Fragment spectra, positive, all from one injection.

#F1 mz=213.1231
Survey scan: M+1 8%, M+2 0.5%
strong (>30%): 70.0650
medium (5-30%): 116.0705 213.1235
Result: Fragments: 116.0705 C5H10NO2+, 70.0650 C4H8N+. Tentatively Pro-Pro, O=C(O)C1CCCN1C(=O)C1CCCN1 or a related isomer (C10H16N2O3, [M+H]+). Likely class: Carboxylic acids and derivatives. tR 7.3 min. Collision energy 50.
Candidates for C10H16N2O3 [M+H]+, with the chance of each: Pro-Pro, O=C(O)C1CCCN1C(=O)C1CCCN1, p=60%; not listed, p=40%

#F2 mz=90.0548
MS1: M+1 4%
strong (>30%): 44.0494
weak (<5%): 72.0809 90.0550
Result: Losses from the precursor: CH2O2 to 44.0494. Tentatively Alanine, CC(N)C(=O)O (C3H7NO2, [M+H]+). Likely class: Carboxylic acids and derivatives. tR 7.3 min. Collision energy 50.
Candidates for C3H7NO2 [M+H]+, with the chance of each: Alanine, CC(N)C(=O)O, p=51%; Sarcosine, CNCC(=O)O, p=13%; not listed, p=36%

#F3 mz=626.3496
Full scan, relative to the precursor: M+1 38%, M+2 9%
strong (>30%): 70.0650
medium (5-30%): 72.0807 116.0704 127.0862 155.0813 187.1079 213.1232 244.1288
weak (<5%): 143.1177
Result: By mass alone: 155.0813 C7H11N2O2+, 127.0862 C6H11N2O+, 70.0650 C4H8N+. Often a marker: 70.0650 (proline immonium); isomers are possible. Formula candidates: C28H48N7O9+ (94% of fragment height). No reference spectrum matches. tR 7.3 min. Collision energy 50.

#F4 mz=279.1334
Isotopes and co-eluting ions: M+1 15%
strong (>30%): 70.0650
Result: Ion C14H19N2O4+, likely [M+H]+ of C14H18N2O4; structure open. A better scan would help confirm this. tR 7.3 min. Collision energy 50.
Candidates for C14H18N2O4 [M+H]+, with the chance of each: prolyltyrosine, O=C(O)C(Cc1ccc(O)cc1)NC(=O)C1CCCN1, p=41%; not listed, p=59%

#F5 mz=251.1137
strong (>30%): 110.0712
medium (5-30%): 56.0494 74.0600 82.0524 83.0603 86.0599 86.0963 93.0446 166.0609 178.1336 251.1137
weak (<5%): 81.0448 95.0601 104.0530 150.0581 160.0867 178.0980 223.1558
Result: Peaks explained: 110.0712 C5H8N3+, 74.0600 C3H8NO+. Ion C11H15N4O3+, likely [M+H]+ of C11H14N4O3; structure open. Likely class: Carboxylic acids and derivatives. The spectrum may be mixed. tR 7.3 min. Collision energy 50.

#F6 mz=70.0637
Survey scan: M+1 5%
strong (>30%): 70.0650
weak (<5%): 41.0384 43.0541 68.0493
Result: Fragments: 43.0541 C3H7+, 41.0384 C3H5+. Best ion formula, uncertain: C4H8N+. tR 7.3 min. Collision energy 50.

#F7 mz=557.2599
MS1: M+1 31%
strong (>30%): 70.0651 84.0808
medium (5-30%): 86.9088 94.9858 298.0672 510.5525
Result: Best ion formula, uncertain: C28H37N4O8+. A better scan would help confirm this. tR 7.3 min. Collision energy 50.
Candidates for C14H18N2O4 [2M+H]+, with the chance of each: prolyltyrosine, O=C(O)C(Cc1ccc(O)cc1)NC(=O)C1CCCN1, p=30%; tyrosyl-proline, NC(Cc1ccc(O)cc1)C(=O)N1CCCC1C(=O)O, p=3%; not listed, p=67%

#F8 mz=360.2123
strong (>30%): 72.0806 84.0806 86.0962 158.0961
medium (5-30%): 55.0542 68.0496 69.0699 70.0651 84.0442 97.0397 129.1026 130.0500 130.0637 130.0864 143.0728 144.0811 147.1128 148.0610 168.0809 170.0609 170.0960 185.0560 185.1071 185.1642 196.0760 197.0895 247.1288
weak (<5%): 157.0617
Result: Peaks explained: 158.0961 C11H12N+, 130.0500 C5H8NO3+, 86.0962 C5H12N+, 84.0806 C5H10N+, 84.0442 C4H6NO+, 72.0806 C4H10N+. Ion C16H30N3O6+, likely [M+H]+ of C16H29N3O6; structure open. The spectrum may be mixed. tR 7.3 min. Collision energy 50.
Candidates for C16H29N3O6 [M+H]+, with the chance of each: Leu-Val-Glu, CC(C)CC(N)C(=O)NC(C(=O)NC(CCC(=O)O)C(=O)O)C(C)C, p=9%; Ile-Val-Glu, CCC(C)C(N)C(=O)NC(C(=O)NC(CCC(=O)O)C(=O)O)C(C)C, p=5%; not listed, p=86%

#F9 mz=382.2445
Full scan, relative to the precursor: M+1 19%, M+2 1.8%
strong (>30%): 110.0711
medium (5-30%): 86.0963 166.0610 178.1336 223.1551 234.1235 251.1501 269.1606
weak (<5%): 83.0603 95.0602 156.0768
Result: Fragments: 251.1501 C12H19N4O2+, 110.0711 C5H8N3+. Tentatively CCC(C)C(N)C(=O)NC(Cc1cnc[nH]1)C(=O)NC(CC(C)C)C(=O)O or a related isomer (C18H31N5O4, [M+H]+). Likely class: Polypeptides. tR 7.3 min. Collision energy 50.
Candidates for C18H31N5O4 [M+H]+, with the chance of each: CC(C)CC(N)C(=O)NC(Cc1cnc[nH]1)C(=O)NC(CC(C)C)C(=O)O, p=15%; CCC(C)C(NC(=O)C(Cc1cnc[nH]1)NC(=O)C(N)CC(C)C)C(=O)O, p=9%; CCC(C)C(N)C(=O)NC(Cc1cnc[nH]1)C(=O)NC(CC(C)C)C(=O)O, p=5%; CCC(C)C(N)C(=O)NC(Cc1cnc[nH]1)C(=O)NC(C(=O)O)C(C)CC, p=4%; not listed, p=67%

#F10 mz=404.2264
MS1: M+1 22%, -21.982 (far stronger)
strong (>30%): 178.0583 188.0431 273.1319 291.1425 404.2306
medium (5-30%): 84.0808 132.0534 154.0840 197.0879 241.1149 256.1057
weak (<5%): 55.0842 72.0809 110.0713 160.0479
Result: Assigned ions: 291.1425 C12H20N4NaO3+, 273.1319 C12H18N4NaO2+, 178.0583 C6H9N3NaO2+. Tentatively CCC(C)C(NC(=O)C(Cc1cnc[nH]1)NC(=O)C(N)CC(C)C)C(=O)O or a related isomer (C18H31N5O4, [M+Na]+). Likely class: Polypeptides. tR 7.3 min. Collision energy 50.

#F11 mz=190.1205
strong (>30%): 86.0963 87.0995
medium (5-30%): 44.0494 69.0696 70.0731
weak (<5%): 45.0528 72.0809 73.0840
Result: By mass alone: 86.0963 C5H12N+, 69.0696 C5H9+, 44.0494 C2H6N+. Often a marker: 86.0963 (leucine or isoleucine immonium); isomers are possible. Formula: undetermined. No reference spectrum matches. The spectrum may be mixed. tR 7.3 min. Collision energy 50.

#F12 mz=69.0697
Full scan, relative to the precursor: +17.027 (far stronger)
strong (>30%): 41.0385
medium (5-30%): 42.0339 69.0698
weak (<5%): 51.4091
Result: Losses from the precursor: C2H4 to 41.0385. Best ion formula, uncertain: C5H9+. tR 7.3 min. Collision energy 50.
Candidates for C5H10O [M+H-H2O]+, with the chance of each: 2-methyl-3-buten-2-ol, C=CC(C)(C)O, p=11%; PRENOL, CC(C)=CCO, p=4%; not listed, p=85%

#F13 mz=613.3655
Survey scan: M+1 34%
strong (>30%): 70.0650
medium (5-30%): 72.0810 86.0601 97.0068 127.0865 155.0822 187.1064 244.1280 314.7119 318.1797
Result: By mass alone: 127.0865 C6H11N2O+, 72.0810 C4H10N+, 70.0650 C4H8N+. Often a marker: 70.0650 (proline immonium); isomers are possible. Formula: undetermined. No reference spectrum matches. tR 7.3 min. Collision energy 50.

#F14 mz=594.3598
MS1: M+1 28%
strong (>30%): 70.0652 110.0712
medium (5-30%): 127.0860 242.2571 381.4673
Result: By mass alone: 127.0860 C6H11N2O+, 110.0712 C5H8N3+, 70.0652 C4H8N+. Often a marker: 110.0712 (histidine immonium), 70.0652 (proline immonium); isomers are possible. Formula candidates: C28H48N7O7+ (69% of fragment height). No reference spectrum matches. tR 7.3 min. Collision energy 50.

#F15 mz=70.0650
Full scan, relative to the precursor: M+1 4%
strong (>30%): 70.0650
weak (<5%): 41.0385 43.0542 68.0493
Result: Losses from the precursor: HCN to 43.0542. Fragments: 43.0542 C3H7+, 41.0385 C3H5+. Ion formula C4H8N+; adduct and structure open. Possibly formed in the source. tR 7.3 min. Collision energy 50.

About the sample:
Source: Escherichia coli
Acquired on: Thermo Orbitrap Exploris 240
Strain: clinical isolate
Dose: 4x MIC
Material: culture supernatant
Time: 2 h
Study: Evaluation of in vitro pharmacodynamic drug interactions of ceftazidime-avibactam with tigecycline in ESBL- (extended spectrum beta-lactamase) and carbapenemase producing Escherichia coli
